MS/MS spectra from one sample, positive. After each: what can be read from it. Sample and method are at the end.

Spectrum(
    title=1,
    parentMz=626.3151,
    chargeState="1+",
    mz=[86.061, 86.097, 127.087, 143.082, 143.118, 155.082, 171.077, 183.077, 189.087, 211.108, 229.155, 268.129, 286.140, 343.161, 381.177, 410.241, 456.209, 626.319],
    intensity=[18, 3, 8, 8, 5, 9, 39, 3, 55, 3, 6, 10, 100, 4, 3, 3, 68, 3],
    annotation=["C4H8NO+", "", "C6H11N2O+", "C6H11N2O2+", "C7H15N2O+", "C7H11N2O2+", "C7H11N2O3+", "", "C7H13N2O4+", "", "C11H21N2O3+", "C12H18N3O4+", "C12H20N3O5+", "", "", "", "C19H30N5O8+ (C8H14N2O2 lost)", "precursor"]
)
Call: Tentative composition C27H44N7O10+. Elutes at 98 s.

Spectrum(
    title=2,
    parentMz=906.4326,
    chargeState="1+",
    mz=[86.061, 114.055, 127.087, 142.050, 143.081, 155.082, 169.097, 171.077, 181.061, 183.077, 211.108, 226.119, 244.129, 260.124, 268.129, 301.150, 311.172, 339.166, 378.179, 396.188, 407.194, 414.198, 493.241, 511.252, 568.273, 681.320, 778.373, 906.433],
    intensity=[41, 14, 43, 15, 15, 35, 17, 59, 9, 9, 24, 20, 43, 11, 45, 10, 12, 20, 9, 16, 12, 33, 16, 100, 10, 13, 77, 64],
    annotation=["C4H8NO+", "C5H8NO2+", "C6H11N2O+", "C6H8NO3+", "C6H11N2O2+", "C7H11N2O2+", "C8H13N2O2+", "C7H11N2O3+", "C8H9N2O3+", "C8H11N2O3+", "C10H15N2O3+", "C10H16N3O3+", "C10H18N3O4+", "", "C12H18N3O4+", "", "", "", "", "", "", "", "", "", "", "", "", "precursor"]
)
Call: Tentative composition C39H60N11O14+. Elutes at 92 s.

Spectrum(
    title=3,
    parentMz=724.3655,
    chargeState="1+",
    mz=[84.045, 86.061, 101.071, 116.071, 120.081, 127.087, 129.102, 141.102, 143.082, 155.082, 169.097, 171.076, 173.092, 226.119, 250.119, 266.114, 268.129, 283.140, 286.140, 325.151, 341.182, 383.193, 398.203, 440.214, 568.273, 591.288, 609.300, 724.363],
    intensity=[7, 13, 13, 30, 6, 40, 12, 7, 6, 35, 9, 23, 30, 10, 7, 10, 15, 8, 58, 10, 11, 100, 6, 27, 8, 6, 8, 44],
    annotation=["C4H6NO+", "C4H8NO+", "C4H9N2O+", "C5H10NO2+", "C8H10N+", "C6H11N2O+", "C6H13N2O+", "C7H13N2O+", "C6H11N2O2+", "C7H11N2O2+", "C8H13N2O2+", "C7H11N2O3+", "C7H13N2O3+", "C10H16N3O3+", "C12H16N3O3+", "C12H16N3O4+", "C12H18N3O4+", "", "C12H20N3O5+", "", "", "", "", "", "C24H38N7O9+ (C7H12N2O2 lost)", "C26H39N8O8+ (C5H11NO3 lost)", "", "precursor"]
)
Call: Tentative composition C31H50N9O11+. Elutes at 94 s.

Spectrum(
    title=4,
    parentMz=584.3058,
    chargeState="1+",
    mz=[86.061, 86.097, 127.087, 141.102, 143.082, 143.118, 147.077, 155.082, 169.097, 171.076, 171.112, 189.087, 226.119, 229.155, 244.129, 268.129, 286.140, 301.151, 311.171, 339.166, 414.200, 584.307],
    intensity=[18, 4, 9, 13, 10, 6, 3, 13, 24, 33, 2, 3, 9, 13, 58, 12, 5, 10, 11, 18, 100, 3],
    annotation=["C4H8NO+", "C5H12N+", "C6H11N2O+", "C7H13N2O+", "C6H11N2O2+", "C7H15N2O+", "", "C7H11N2O2+", "C8H13N2O2+", "C7H11N2O3+", "", "", "C10H16N3O3+", "C11H21N2O3+", "C10H18N3O4+", "C12H18N3O4+", "C12H20N3O5+", "", "", "", "C17H28N5O7+ (C8H14N2O2 lost)", "precursor"]
)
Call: Tentative composition C25H42N7O9+. Elutes at 95 s.

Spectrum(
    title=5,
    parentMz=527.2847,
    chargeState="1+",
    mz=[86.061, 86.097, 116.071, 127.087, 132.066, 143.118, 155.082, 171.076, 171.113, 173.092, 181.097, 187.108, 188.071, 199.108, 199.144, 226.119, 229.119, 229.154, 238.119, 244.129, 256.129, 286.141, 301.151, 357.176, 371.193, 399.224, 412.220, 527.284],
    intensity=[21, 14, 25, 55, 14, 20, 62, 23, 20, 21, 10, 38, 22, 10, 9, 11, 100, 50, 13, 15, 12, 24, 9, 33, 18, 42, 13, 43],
    annotation=["C4H8NO+", "C5H12N+", "C5H10NO2+", "C6H11N2O+", "C5H10NO3+", "C7H15N2O+", "C7H11N2O2+", "C7H11N2O3+", "C8H15N2O2+", "C7H13N2O3+", "C9H13N2O2+", "C8H15N2O3+", "C11H10NO2+", "C9H15N2O3+", "C10H19N2O2+", "C10H16N3O3+", "C10H17N2O4+", "", "C11H16N3O3+", "C10H18N3O4+", "C11H18N3O4+", "C12H20N3O5+", "C12H21N4O5+", "C15H25N4O6+ (C8H14N2O2 lost)", "C16H27N4O6+ (C7H12N2O2 lost)", "C18H31N4O6+ (C5H8N2O2 lost)", "C18H30N5O6+ (C5H9NO2 lost)", "precursor"]
)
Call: Likely formula C23H38N6O8 ([M+H]+, ion C23H39N6O8+). Class: Polypeptides. A better scan would help confirm this. Elutes at 91 s.
Structure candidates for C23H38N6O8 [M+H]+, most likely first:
- 0.07 CC(C)CC(NC(=O)CN)C(=O)NC(C)C(=O)NCC(=O)N1CCCC1C(=O)N1C(O)CCC1C(=O)O
- 0.04 CC(C)CC(NC(=O)CN)C(=O)NC(C)C(=O)NCC(=O)N1CCCC1C(=O)N1CC(O)CC1C(=O)O (in silico)
- 0.89 something else

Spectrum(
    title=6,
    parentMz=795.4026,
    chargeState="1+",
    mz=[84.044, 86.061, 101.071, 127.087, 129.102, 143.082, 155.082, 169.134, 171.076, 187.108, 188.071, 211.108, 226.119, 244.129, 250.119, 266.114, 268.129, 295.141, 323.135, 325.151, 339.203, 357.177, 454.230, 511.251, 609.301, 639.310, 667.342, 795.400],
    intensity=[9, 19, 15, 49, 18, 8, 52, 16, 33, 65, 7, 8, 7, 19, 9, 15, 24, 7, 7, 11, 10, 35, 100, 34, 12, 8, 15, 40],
    annotation=["C4H6NO+", "C4H8NO+", "C4H9N2O+", "C6H11N2O+", "C6H13N2O+", "C6H11N2O2+", "C7H11N2O2+", "C9H17N2O+", "C7H11N2O3+", "C8H15N2O3+", "C11H10NO2+", "C10H15N2O3+", "C10H16N3O3+", "C10H18N3O4+", "C12H16N3O3+", "C12H16N3O4+", "C12H18N3O4+", "", "", "", "", "", "", "", "", "", "", "precursor"]
)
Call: Tentative composition C34H55N10O12+. Elutes at 90 s.

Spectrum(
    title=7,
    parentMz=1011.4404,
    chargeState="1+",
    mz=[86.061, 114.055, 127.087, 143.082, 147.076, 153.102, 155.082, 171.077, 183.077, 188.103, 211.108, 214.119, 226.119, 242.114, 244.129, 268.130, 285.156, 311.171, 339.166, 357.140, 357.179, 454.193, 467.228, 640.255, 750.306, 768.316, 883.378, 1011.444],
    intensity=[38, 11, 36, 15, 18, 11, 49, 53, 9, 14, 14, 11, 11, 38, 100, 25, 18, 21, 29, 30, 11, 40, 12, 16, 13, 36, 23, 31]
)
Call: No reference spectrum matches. No formula scored well. Small ions: 171.077 C7H11N2O3+, 155.082 C7H11N2O2+, 147.076 C5H11N2O3+, 143.082 C6H11N2O2+, 127.087 C6H11N2O+, 114.055 C5H8NO2+, 86.061 C4H8NO+. Elutes at 92 s.

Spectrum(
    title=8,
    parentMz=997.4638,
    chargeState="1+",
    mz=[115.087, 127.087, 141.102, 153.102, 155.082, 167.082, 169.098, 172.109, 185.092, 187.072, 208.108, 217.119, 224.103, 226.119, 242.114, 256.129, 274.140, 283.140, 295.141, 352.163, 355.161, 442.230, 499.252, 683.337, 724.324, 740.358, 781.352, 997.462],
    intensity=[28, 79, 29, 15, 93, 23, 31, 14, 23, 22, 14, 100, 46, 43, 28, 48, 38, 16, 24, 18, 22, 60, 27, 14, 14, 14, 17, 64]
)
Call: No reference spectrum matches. No formula scored well. Small ions: 169.098 C8H13N2O2+, 155.082 C7H11N2O2+, 153.102 C8H13N2O+, 141.102 C7H13N2O+, 127.087 C6H11N2O+, 115.087 C5H11N2O+. Elutes at 98 s.

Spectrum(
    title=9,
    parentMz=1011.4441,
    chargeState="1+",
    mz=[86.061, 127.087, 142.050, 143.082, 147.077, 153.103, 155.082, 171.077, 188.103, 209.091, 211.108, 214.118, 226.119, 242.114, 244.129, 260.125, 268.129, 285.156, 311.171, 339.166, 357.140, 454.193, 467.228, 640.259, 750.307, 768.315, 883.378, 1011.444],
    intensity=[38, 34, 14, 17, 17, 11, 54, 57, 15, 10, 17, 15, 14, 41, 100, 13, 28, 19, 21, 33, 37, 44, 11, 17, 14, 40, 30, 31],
    annotation=["C4H8NO+", "C6H11N2O+", "C6H8NO3+", "C6H11N2O2+", "C5H11N2O3+", "C8H13N2O+", "C7H11N2O2+", "C7H11N2O3+", "C7H14N3O3+", "", "", "C9H16N3O3+", "", "", "", "", "", "", "", "", "", "", "", "", "", "", "", "precursor"]
)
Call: Tentative composition C40H71N10O16S2+. Another ion of the same compound would help confirm this. Elutes at 91 s.

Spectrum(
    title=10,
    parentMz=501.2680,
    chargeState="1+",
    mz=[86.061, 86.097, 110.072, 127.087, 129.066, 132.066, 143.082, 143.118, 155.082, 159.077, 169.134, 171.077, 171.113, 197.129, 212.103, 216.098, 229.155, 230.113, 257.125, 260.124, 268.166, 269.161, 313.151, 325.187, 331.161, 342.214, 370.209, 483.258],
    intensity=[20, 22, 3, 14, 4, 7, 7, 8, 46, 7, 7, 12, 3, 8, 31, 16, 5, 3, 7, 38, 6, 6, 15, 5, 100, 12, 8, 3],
    annotation=["C4H8NO+", "C5H12N+", "", "C6H11N2O+", "C5H9N2O2+", "C5H10NO3+", "C6H11N2O2+", "C7H15N2O+", "C7H11N2O2+", "C6H11N2O3+", "C9H17N2O+", "C7H11N2O3+", "", "C10H17N2O2+", "C9H14N3O3+", "C8H14N3O4+", "C11H21N2O3+", "", "", "C10H18N3O5+", "C13H22N3O3+", "", "C13H21N4O5+ (C8H16N2O3 lost)", "", "C13H23N4O6+ (C8H14N2O2 lost)", "", "C16H28N5O5+ (C5H9NO3 lost)", ""]
)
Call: Likely formula C21H36N6O8 ([M+H]+, ion C21H37N6O8+). Class: Polypeptides. Elutes at 94 s.

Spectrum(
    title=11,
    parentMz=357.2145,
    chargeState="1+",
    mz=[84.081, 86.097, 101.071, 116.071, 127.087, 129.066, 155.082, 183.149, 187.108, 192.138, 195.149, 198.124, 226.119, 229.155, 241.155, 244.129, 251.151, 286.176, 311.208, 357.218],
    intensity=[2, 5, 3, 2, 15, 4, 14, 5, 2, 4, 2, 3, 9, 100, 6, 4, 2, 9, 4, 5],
    annotation=["", "C5H12N+", "", "", "C6H11N2O+", "", "C7H11N2O2+", "C10H19N2O+ (C6H10N2O4 lost)", "", "C12H18NO+ (C4H11N3O4 lost)", "", "", "C10H16N3O3+ (C6H13NO2 lost)", "C11H21N2O3+ (C5H8N2O2 lost)", "C12H21N2O3+ (C4H8N2O2 lost)", "", "", "C13H24N3O4+ (C3H5NO lost)", "", "precursor"]
)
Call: [M+H]+ of C16H28N4O5; a weak lead is CCC(C)C(NC(=O)C1CCCN1C(=O)CNC(=O)C(C)N)C(=O)O or something close to it. Class: Polypeptides. Elutes at 91 s.
Structure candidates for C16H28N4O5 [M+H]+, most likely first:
- 0.34 CCC(C)C(NC(=O)C1CCCN1C(=O)CNC(=O)C(C)N)C(=O)O
- 0.04 CC(C)CC(NC(=O)C1CCCN1C(=O)CNC(=O)C(C)N)C(=O)O (in silico)
- 0.62 something else

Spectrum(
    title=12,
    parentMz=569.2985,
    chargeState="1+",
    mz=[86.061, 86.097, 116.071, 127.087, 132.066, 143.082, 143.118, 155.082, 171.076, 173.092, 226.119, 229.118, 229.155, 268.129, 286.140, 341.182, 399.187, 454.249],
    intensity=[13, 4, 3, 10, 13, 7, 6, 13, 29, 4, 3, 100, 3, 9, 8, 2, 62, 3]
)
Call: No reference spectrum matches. No formula scored well. Small ions: 171.076 C7H11N2O3+, 143.082 C6H11N2O2+, 132.066 C5H10NO3+, 127.087 C6H11N2O+, 86.061 C4H8NO+. Elutes at 97 s.

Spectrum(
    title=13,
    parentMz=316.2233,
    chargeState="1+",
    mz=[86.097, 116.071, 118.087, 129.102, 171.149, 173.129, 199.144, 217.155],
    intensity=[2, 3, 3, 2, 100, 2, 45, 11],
    annotation=["", "", "", "", "C9H19N2O+ (C6H11NO3 lost)", "", "C10H19N2O2+ (C5H11NO2 lost)", "C10H21N2O3+ (C5H9NO lost)"]
)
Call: [M+H]+ of C15H29N3O4; a weak lead is CC(C)C(N)C(=O)NC(C(=O)NC(C(=O)O)C(C)C)C(C)C or something close to it. Elutes at 92 s.
Structure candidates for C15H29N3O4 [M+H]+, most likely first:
- 0.44 CC(C)C(N)C(=O)NC(C(=O)NC(C(=O)O)C(C)C)C(C)C
- 0.56 something else

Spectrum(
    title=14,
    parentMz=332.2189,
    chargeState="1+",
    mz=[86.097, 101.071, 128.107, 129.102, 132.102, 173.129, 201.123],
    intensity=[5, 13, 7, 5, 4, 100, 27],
    annotation=["C5H12N+", "C4H9N2O+", "C7H14NO+", "C6H13N2O+", "", "C8H17N2O2+ (C7H13NO3 lost)", "C9H17N2O3+ (C6H13NO2 lost)"]
)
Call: Likely formula C15H29N3O5 ([M+H]+, ion C15H30N3O5+). Elutes at 93 s.
Structure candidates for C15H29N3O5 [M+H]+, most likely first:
- 0.21 Thr-Val-Leu, CC(C)CC(NC(=O)C(NC(=O)C(N)C(C)O)C(C)C)C(=O)O
- 0.09 Thr-Val-Ile, CCC(C)C(NC(=O)C(NC(=O)C(N)C(C)O)C(C)C)C(=O)O
- 0.70 something else

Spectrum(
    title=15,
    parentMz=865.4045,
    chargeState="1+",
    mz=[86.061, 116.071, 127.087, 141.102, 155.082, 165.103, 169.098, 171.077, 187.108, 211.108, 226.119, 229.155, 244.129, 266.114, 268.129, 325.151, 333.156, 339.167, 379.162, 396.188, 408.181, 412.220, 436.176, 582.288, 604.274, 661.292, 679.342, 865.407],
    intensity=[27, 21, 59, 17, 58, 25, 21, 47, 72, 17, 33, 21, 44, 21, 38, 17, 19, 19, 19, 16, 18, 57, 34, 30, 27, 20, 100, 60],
    annotation=["C4H8NO+", "C5H10NO2+", "C6H11N2O+", "C7H13N2O+", "C7H11N2O2+", "C9H13N2O+", "C8H13N2O2+", "C7H11N2O3+", "C8H15N2O3+", "C10H15N2O3+", "C10H16N3O3+", "C11H21N2O3+", "C10H18N3O4+", "", "C12H18N3O4+", "", "", "", "", "", "", "", "", "", "", "", "", "precursor"]
)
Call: Tentative composition C42H57N8O12+. Another ion of the same compound would help confirm this. Elutes at 96 s.

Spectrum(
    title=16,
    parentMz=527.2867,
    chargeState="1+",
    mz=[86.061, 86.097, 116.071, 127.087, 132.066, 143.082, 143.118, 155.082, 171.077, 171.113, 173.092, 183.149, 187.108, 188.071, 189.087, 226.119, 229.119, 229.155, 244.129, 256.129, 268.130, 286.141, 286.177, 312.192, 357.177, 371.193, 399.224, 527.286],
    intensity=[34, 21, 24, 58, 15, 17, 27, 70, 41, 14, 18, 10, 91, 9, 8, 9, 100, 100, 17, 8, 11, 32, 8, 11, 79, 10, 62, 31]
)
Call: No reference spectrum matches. Formula candidates: C28H39N4O6+ (100% of fragment height). Small ions: 173.092 C7H13N2O3+, 171.077 C7H11N2O3+, 143.118 C7H15N2O+, 143.082 C6H11N2O2+, 132.066 C5H10NO3+, 127.087 C6H11N2O+, 116.071 C5H10NO2+, 86.097 C5H12N+, 86.061 C4H8NO+. Elutes at 94 s.

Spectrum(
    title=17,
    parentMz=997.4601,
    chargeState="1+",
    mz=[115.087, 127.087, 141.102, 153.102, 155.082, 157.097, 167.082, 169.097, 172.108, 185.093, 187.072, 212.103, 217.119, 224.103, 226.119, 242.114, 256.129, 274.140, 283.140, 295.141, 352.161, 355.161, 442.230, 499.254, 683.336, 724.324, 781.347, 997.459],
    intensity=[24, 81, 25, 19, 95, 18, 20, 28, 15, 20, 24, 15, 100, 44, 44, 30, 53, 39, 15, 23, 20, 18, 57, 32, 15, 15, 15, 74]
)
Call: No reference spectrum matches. No formula scored well. Small ions: 172.108 C7H14N3O2+, 155.082 C7H11N2O2+, 127.087 C6H11N2O+, 115.087 C5H11N2O+. Elutes at 99 s.

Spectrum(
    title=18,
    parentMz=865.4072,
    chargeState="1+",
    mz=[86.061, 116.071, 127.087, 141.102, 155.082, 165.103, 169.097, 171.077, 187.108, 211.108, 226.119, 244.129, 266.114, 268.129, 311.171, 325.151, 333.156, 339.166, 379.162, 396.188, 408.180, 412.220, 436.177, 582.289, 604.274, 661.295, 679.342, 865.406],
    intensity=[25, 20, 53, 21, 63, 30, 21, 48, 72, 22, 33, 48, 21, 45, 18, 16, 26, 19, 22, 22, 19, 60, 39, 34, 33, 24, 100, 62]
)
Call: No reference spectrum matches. No formula scored well. Small ions: 171.077 C7H11N2O3+, 165.103 C9H13N2O+, 141.102 C7H13N2O+, 127.087 C6H11N2O+, 116.071 C5H10NO2+, 86.061 C4H8NO+. Elutes at 100 s.

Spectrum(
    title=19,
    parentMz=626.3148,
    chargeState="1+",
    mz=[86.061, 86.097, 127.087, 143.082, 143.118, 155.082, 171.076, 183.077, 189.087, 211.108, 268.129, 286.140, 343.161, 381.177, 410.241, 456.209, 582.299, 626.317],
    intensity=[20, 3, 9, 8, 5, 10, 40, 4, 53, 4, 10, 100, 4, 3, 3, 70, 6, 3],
    annotation=["C4H8NO+", "", "C6H11N2O+", "C6H11N2O2+", "C7H15N2O+", "C7H11N2O2+", "C7H11N2O3+", "C8H11N2O3+", "C7H13N2O4+", "", "C12H18N3O4+", "C12H20N3O5+", "", "", "", "C19H30N5O8+ (C8H14N2O2 lost)", "", "precursor"]
)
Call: Likely formula C27H43N7O10 ([M+H]+, ion C27H44N7O10+). Elutes at 92 s.

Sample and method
Sample origin: Alteromonas
Instrument: Q Exactive
Sample metadata: genotype: wild type; extract: PPL SPE, acidified to pH 2; medium: iron-free medium
Project: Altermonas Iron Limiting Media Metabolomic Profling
